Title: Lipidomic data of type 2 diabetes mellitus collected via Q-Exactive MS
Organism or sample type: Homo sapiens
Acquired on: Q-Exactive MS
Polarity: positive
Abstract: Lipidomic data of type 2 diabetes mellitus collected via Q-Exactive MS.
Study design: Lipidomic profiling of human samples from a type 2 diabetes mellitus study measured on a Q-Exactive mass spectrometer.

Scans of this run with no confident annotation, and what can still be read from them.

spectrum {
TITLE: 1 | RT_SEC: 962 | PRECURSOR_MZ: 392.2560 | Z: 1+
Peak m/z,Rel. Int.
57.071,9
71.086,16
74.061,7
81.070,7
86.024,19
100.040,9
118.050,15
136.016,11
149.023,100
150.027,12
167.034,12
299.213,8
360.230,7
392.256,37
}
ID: Fragments with one fitting formula: 118.050 C4H8NO3+, 100.040 C4H6NO2+, 86.024 C3H4NO2+, 81.070 C6H9+, 74.061 C3H8NO+, 71.086 C5H11+. No formula scored well. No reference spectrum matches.

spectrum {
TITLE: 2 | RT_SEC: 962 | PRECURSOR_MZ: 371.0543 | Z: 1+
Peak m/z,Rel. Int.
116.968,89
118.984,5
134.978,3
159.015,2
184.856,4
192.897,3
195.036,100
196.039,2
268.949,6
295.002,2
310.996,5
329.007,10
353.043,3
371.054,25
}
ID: Likely metal adduct ion. Estimated probability 0.78.

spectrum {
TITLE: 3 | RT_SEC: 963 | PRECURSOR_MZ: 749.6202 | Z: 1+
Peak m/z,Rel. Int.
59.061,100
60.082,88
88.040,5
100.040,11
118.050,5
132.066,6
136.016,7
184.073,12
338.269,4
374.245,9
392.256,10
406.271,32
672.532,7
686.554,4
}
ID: Fragments with one fitting formula: 132.066 C5H10NO3+, 118.050 C4H8NO3+, 100.040 C4H6NO2+, 88.040 C3H6NO2+. No formula scored well. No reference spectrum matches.

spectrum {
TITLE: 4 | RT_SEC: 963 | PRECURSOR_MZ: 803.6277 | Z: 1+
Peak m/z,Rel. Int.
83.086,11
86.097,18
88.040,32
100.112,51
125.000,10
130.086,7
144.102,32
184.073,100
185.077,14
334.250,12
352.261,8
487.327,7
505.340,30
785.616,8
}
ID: Ion formula probably C44H88N2O8P+. Another ion of the same compound would help confirm this. Estimated probability 0.60.
Peaks: m/z 352.261 C17H39NO4P+; m/z 334.250 C21H34O3+•; m/z 184.073 C5H15NO4P+; m/z 144.102 C7H14NO2+; m/z 130.086 C6H12NO2+; m/z 125.000 C2H6O4P+; m/z 100.112 C6H14N+; m/z 88.040 C3H6NO2+; m/z 86.097 C5H12N+; m/z 83.086 C6H11+

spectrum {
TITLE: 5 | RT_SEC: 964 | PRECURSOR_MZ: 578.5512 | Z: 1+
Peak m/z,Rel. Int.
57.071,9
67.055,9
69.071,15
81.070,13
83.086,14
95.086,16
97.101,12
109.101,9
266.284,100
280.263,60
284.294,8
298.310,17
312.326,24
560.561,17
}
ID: Ion formula probably C37H72NO3+.

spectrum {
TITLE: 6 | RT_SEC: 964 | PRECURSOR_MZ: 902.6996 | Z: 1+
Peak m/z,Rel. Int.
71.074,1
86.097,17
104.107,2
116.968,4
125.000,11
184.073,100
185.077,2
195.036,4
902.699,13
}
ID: Ion C54H97NO7P+, likely [M+H]+ of C54H96NO7P; structure open. Estimated probability 0.85.
Peaks: m/z 902.699 C54H97NO7P+ (precursor); m/z 184.073 C5H15NO4P+; m/z 125.000 C2H6O4P+; m/z 86.097 C5H12N+

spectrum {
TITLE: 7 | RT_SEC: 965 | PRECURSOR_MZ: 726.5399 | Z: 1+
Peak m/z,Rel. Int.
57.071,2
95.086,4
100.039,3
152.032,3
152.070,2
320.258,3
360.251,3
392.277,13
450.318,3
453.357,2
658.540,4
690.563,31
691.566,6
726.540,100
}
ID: Fragments with one fitting formula: 100.039 C4H6NO2+, 95.086 C7H11+. No formula scored well. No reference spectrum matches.

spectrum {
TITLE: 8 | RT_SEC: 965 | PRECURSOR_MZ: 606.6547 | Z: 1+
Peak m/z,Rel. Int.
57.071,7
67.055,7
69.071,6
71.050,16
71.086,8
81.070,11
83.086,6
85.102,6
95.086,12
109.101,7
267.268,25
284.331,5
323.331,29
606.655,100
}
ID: Fragments with one fitting formula: 109.101 C8H13+, 95.086 C7H11+, 85.102 C6H13+, 83.086 C6H11+, 81.070 C6H9+, 71.086 C5H11+. No formula scored well. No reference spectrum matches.

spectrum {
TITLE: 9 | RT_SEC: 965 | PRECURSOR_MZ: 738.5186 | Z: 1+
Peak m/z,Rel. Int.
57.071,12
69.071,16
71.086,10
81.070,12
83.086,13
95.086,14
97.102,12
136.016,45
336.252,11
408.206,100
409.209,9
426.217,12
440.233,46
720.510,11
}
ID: Mass differences fit H2O to 720.510. Fragments with one fitting formula: 97.102 C7H13+, 95.086 C7H11+, 83.086 C6H11+, 81.070 C6H9+, 71.086 C5H11+. No formula scored well. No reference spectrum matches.

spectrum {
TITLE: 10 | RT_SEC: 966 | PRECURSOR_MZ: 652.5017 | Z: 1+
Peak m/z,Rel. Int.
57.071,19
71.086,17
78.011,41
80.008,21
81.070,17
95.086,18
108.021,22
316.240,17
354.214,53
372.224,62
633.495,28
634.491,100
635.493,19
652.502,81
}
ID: Fragments with one fitting formula: 95.086 C7H11+, 81.070 C6H9+. No formula scored well. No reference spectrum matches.

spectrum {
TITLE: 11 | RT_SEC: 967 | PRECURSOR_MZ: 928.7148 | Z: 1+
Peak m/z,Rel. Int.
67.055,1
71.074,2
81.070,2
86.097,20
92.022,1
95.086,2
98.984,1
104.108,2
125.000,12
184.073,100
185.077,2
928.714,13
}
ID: Probably PC 48:6, C56H100NO8P, as [M+H-H2O]+. Estimated probability 0.77.
Peaks: m/z 928.714 C56H99NO7P+ (precursor); m/z 184.073 C5H15NO4P+; m/z 125.000 C2H6O4P+; m/z 86.097 C5H12N+

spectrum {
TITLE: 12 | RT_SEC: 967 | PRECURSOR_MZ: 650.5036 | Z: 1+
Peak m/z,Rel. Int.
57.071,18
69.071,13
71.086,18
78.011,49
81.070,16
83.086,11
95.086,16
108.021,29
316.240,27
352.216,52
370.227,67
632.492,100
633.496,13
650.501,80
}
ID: Fragments with one fitting formula: 95.086 C7H11+, 83.086 C6H11+, 81.070 C6H9+, 71.086 C5H11+. No formula scored well. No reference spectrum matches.

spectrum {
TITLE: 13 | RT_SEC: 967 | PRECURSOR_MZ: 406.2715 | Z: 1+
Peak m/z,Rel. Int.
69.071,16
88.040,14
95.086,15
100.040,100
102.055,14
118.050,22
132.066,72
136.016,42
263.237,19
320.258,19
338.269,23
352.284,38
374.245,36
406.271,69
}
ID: Fragments with one fitting formula: 132.066 C5H10NO3+, 118.050 C4H8NO3+, 102.055 C4H8NO2+, 100.040 C4H6NO2+, 95.086 C7H11+, 88.040 C3H6NO2+. Candidate ion formulas, none certain: C20H41NO5P+ (62% of fragment height). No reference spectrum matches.

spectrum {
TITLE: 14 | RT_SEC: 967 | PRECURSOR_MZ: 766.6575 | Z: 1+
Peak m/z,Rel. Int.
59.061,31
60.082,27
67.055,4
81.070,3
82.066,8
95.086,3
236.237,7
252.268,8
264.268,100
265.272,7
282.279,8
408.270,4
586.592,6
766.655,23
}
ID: Ion formula probably C46H88NO7+.

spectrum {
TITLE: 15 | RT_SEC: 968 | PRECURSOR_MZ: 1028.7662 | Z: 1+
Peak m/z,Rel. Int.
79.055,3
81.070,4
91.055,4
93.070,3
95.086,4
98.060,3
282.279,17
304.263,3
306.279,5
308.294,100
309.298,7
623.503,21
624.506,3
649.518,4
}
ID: Ion formula probably C61H107NO9P+.

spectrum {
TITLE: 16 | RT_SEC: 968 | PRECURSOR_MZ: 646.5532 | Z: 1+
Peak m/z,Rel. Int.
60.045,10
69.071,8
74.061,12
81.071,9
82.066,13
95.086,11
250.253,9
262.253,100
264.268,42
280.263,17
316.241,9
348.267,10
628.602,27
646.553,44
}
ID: Fragments with one fitting formula: 95.086 C7H11+, 82.066 C5H8N+, 81.071 C6H9+, 74.061 C3H8NO+. No formula scored well. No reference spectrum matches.

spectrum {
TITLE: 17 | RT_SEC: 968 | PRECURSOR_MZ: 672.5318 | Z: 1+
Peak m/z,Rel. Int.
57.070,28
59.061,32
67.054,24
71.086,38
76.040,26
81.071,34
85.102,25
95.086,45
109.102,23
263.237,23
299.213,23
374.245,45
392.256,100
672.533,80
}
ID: Fragments with one fitting formula: 109.102 C8H13+, 95.086 C7H11+, 85.102 C6H13+, 81.071 C6H9+, 76.040 C2H6NO2+, 67.054 C5H7+, 59.061 C2H7N2+, 57.070 C4H9+. No formula scored well. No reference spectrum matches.

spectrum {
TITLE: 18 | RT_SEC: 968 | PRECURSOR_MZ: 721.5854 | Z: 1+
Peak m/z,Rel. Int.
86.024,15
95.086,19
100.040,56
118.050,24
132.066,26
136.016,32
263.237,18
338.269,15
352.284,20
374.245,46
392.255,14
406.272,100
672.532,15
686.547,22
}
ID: Fragments with one fitting formula: 132.066 C5H10NO3+, 118.050 C4H8NO3+, 100.040 C4H6NO2+, 95.086 C7H11+, 86.024 C3H4NO2+. No formula scored well. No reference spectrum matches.

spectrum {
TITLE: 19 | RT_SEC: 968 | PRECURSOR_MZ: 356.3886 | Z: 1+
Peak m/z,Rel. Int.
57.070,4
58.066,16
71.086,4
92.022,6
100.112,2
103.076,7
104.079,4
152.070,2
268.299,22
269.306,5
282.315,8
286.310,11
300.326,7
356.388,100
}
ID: Ion formula probably C23H50NO+.

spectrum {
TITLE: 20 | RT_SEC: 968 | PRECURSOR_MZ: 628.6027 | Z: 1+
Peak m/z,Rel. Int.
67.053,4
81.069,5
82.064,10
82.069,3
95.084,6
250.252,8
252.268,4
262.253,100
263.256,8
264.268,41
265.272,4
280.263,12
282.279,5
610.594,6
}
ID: The ion is C42H78NO2+.

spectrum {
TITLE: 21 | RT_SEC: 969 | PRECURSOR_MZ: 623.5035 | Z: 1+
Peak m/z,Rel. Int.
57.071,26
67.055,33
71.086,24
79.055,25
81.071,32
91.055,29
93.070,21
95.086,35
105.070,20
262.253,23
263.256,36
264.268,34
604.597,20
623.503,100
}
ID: The ion is C41H67O4+. This scan alone may not settle the call. Estimated probability 0.97.
Peaks: m/z 623.503 C41H67O4+ (precursor); m/z 105.070 C8H9+; m/z 95.086 C7H11+; m/z 93.070 C7H9+; m/z 91.055 C7H7+; m/z 81.071 C6H9+; m/z 79.055 C6H7+; m/z 71.086 C5H11+; m/z 67.055 C5H7+; m/z 57.071 C4H9+

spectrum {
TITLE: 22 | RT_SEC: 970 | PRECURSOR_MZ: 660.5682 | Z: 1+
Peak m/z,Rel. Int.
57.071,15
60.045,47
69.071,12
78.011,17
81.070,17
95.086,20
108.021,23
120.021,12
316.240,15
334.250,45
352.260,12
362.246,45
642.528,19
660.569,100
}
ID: Fragments with one fitting formula: 95.086 C7H11+, 81.070 C6H9+. No formula scored well. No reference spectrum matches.

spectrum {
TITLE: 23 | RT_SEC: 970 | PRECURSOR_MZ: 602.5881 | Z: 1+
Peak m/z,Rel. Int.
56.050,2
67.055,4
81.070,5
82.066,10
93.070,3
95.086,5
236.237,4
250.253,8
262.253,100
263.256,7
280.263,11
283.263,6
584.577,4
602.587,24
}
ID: The ion is C40H76NO2+.

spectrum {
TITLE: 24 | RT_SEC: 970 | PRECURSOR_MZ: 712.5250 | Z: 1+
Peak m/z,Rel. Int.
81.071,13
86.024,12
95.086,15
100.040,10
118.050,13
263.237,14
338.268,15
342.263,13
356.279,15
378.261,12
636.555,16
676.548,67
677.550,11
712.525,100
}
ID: Fragments with one fitting formula: 118.050 C4H8NO3+, 100.040 C4H6NO2+, 95.086 C7H11+, 86.024 C3H4NO2+, 81.071 C6H9+. No formula scored well. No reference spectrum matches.

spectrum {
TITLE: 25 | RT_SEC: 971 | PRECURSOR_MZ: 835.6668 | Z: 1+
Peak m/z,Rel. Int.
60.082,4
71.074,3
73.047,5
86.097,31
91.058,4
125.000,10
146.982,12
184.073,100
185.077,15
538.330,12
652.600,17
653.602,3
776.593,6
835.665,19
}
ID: Ion formula probably C47H93N2NaO6P+. Estimated probability 0.69.
Peaks: m/z 835.665 C47H93N2NaO6P+ (precursor); m/z 776.593 C44H84NNaO6P+ (C3H9N lost); m/z 538.330 C27H50NNaO6P+; m/z 146.982 C2H5NaO4P+; m/z 86.097 C5H12N+

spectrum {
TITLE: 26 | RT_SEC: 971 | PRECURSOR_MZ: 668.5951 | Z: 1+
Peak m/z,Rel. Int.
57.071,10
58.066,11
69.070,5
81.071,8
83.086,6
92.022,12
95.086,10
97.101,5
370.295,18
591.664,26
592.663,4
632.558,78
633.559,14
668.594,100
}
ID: The ion is C42H79NNaO3+. Another ion of the same compound would help confirm this.

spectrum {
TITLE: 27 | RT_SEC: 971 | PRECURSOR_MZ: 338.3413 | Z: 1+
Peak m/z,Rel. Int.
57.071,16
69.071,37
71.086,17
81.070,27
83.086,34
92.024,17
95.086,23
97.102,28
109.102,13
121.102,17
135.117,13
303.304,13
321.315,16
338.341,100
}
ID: Tentatively the lipid FA 22:1 amide (C22H43NO, [M+H]+). Estimated probability 0.57.
Peaks: m/z 338.341 C22H44NO+ (precursor); m/z 321.315 C22H41O+ (NH3 lost); m/z 135.117 C10H15+; m/z 121.102 C9H13+; m/z 109.102 C8H13+; m/z 97.102 C7H13+; m/z 95.086 C7H11+; m/z 83.086 C6H11+; m/z 81.070 C6H9+; m/z 71.086 C5H11+; m/z 69.071 C5H9+; m/z 57.071 C4H9+

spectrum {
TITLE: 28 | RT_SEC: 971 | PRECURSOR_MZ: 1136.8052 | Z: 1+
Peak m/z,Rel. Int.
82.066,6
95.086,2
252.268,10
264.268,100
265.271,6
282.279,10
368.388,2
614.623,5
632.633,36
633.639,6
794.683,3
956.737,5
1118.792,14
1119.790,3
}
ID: The ion is C60H114NO18+.

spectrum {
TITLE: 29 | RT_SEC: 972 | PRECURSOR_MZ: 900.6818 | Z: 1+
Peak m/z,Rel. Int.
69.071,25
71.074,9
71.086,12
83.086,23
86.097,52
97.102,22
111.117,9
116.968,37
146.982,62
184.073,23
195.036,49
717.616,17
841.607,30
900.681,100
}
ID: Fragments with one fitting formula: 111.117 C8H15+, 97.102 C7H13+, 86.097 C5H12N+, 83.086 C6H11+, 71.086 C5H11+. No formula scored well. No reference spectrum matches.
